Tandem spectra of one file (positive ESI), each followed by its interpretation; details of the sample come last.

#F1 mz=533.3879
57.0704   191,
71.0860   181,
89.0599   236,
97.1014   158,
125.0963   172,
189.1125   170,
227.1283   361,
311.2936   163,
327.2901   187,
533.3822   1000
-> Small ions: 97.1014 C7H13+, 89.0599 C4H9O2+, 71.0860 C5H11+, 57.0704 C4H9+. Ranked ion formulas (unconfirmed): C29H57O6S+, score 0.17. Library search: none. Eluted at 323 s.

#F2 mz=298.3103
57.0704   35 C4H9+,
69.0703   29 C5H9+,
81.0702   46 C6H9+,
90.9766   27,
95.0857   45 C7H11+,
102.0915   51 C5H12NO+,
109.1014   36 C8H13+,
162.9979   90,
184.8891   137,
298.3106   1000 C19H40NO+ (precursor)
-> Tentative composition C19H40NO+. Eluted at 324 s.

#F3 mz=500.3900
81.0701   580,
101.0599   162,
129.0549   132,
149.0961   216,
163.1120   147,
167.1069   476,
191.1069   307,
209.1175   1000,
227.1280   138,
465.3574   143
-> Small ions: 163.1120 C11H15O+, 129.0549 C6H9O3+, 101.0599 C5H9O2+, 81.0701 C6H9+. No confident formula. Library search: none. Eluted at 324 s.

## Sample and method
Organism or sample type: Homo sapiens
Mass spectrometer: Q Exactive
Sample metadata: material: oral cavity swab; extract: ethanol-water (9:1); method: C18 reverse phase, positive ESI, Q Exactive; time: day 4
Accession: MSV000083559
